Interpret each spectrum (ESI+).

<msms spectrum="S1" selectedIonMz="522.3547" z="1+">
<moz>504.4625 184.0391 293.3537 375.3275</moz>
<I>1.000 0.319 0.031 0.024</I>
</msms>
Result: Tentative composition C26H53NO7P+. A better scan would help confirm this. Some main peaks are unassigned, so the spectrum may be mixed. RT 5636 s. Energy setting: 35.

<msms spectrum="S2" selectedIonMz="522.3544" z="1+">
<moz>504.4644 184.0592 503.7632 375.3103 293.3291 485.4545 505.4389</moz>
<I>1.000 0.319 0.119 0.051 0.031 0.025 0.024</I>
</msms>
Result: Tentative composition C26H53NO7P+. A better scan would help confirm this. Some main peaks are unassigned, so the spectrum may be mixed. RT 5638 s. Energy setting: 35.

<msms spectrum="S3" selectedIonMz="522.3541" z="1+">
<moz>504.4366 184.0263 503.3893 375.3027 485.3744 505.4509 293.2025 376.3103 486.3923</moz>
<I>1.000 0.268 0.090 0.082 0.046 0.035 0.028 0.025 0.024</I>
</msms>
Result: Tentative composition C26H53NO7P+. A better scan would help confirm this. Some main peaks are unassigned, so the spectrum may be mixed. RT 5640 s. Energy setting: 35.

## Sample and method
Listed for the study as a whole: Petroselinum crispum, blank sample
Acquired on: LTQ-FT (Thermo Fisher Scientific)
This injection: tissue: root; treatment: cultivation shelf grown; cultivar: Paramount; organism: Petroselinum crispum
Title: LC-MS analysis of parsley
